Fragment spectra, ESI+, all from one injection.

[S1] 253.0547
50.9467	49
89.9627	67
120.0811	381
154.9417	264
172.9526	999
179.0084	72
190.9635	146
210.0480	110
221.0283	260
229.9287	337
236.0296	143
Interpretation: Reads as inorganic or metal-containing ion. RT = 0.4 min

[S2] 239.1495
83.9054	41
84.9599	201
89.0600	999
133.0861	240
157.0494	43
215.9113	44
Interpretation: Fragments: 133.0861 C6H13O3+, 89.0600 C4H9O2+. Likely pentaethylene glycol, OCCOCCOCCOCCOCCO (C10H22O6, [M+H]+). Class: Organooxygen compounds. RT = 0.8 min.
Candidates for C10H22O6 [M+H]+, with the chance of each: pentaethylene glycol, OCCOCCOCCOCCOCCO 0.84; other 0.16

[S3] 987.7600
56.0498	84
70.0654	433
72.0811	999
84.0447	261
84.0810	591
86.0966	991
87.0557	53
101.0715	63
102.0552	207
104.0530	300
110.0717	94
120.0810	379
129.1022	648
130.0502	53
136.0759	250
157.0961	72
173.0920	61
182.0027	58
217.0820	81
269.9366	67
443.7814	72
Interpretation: Small ions: 120.0810 C8H10N+, 86.0966 C5H12N+, 84.0810 C5H10N+, 72.0811 C4H10N+, 70.0654 C4H8N+. Possible markers: 120.0810 (phenylalanine immonium), 86.0966 (leucine or isoleucine immonium), 84.0810 (lysine or pipecolate immonium). RT = 4.4 min

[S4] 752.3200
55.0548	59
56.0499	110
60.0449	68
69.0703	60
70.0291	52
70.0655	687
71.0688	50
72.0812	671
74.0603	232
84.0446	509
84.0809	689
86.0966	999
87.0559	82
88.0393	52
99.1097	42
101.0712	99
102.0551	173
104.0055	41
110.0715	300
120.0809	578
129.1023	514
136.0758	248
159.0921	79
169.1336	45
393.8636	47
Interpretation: Tentative formulas, best first: C30H50N5O17+, score 0.80. Top candidate: [M+H]+ of C30H49N5O17. Assuming C30H50N5O17+: main product ions: 86.0966 C5H12N+, 84.0809 C5H10N+. RT = 4.5 min

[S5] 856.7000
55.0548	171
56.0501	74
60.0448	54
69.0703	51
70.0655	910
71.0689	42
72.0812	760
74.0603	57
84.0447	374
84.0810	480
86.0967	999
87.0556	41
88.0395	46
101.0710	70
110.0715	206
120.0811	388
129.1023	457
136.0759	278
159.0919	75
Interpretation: Small ions: 129.1023 C6H13N2O+, 86.0967 C5H12N+, 84.0810 C5H10N+, 72.0812 C4H10N+, 70.0655 C4H8N+. Possible markers: 86.0967 (leucine or isoleucine immonium), 84.0810 (lysine or pipecolate immonium), 70.0655 (proline immonium). RT = 4.7 min

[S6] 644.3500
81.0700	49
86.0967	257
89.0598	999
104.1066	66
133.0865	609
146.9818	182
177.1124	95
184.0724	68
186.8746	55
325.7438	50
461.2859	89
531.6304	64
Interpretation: Small ions: 133.0865 C6H13O3+, 104.1066 C5H14NO+, 89.0598 C4H9O2+, 86.0967 C5H12N+. Possible markers: 133.0865 (polyethylene glycol unit), 89.0598 (polyethylene glycol unit). RT = 6.8 min

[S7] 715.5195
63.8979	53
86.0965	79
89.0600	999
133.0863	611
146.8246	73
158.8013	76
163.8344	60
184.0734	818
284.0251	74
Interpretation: Small ions: 133.0863 C6H13O3+, 89.0600 C4H9O2+, 86.0965 C5H12N+. Possible markers: 133.0863 (polyethylene glycol unit), 89.0600 (polyethylene glycol unit). RT = 6.9 min

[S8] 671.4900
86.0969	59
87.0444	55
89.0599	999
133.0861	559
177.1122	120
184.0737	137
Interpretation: Small ions: 133.0861 C6H13O3+, 89.0599 C4H9O2+, 87.0444 C4H7O2+, 86.0969 C5H12N+. Possible markers: 133.0861 (polyethylene glycol unit), 89.0599 (polyethylene glycol unit). RT = 6.9 min

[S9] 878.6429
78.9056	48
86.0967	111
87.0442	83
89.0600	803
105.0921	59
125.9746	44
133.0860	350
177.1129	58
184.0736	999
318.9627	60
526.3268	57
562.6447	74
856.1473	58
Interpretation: Small ions: 133.0860 C6H13O3+, 89.0600 C4H9O2+, 87.0442 C4H7O2+, 86.0967 C5H12N+. Possible markers: 133.0860 (polyethylene glycol unit), 89.0600 (polyethylene glycol unit). RT = 7.2 min

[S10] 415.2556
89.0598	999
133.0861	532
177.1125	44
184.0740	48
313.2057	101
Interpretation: Fragment formulas: 133.0861 C6H13O3+, 89.0598 C4H9O2+. Tentatively Nonaethylene glycol, OCCOCCOCCOCCOCCOCCOCCOCCOCCO (C18H38O10, [M+H]+). Class: Organooxygen compounds. RT = 7.7 min.
Candidates for C18H38O10 [M+H]+, with the chance of each: Nonaethylene glycol, OCCOCCOCCOCCOCCOCCOCCOCCOCCO 0.69; other 0.31

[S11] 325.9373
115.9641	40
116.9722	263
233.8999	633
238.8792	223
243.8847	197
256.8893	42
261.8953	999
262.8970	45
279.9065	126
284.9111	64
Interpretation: Reads as inorganic or metal-containing ion. RT = 8.1 min

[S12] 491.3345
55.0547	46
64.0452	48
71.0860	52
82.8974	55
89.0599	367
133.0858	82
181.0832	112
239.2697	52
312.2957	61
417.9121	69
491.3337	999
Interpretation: Tentative composition C27H48NaO6+. RT = 8.3 min

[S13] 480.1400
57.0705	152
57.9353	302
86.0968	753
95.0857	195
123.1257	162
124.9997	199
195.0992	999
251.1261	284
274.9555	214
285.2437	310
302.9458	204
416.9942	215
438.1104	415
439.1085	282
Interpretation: Small ions: 95.0857 C7H11+, 86.0968 C5H12N+, 57.0705 C4H9+. Possible markers: 86.0968 (leucine or isoleucine immonium). RT = 8.3 min

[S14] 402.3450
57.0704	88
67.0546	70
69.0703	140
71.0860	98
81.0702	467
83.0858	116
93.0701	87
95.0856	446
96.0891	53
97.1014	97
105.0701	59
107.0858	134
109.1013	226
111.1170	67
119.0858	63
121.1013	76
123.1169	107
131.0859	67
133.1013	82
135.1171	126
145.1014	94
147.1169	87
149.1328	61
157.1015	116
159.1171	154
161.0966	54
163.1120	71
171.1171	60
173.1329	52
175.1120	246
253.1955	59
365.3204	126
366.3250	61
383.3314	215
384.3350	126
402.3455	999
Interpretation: Losses from the precursor: H2O to 384.3350. Ion C27H45O2+, likely [M+H]+ of C27H44O2; structure open. The selected precursor is its M+1 isotope peak. RT = 8.7 min

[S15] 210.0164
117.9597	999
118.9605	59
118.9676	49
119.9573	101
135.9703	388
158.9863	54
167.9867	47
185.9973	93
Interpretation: Reads as inorganic or metal-containing ion. RT = 9.0 min

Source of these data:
Source: Mus musculus
Instrument: Q Exactive
Extract: methanol-water (1:1)
Method: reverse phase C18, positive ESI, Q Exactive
Project: ABX 3D Mouse Plates 1-16
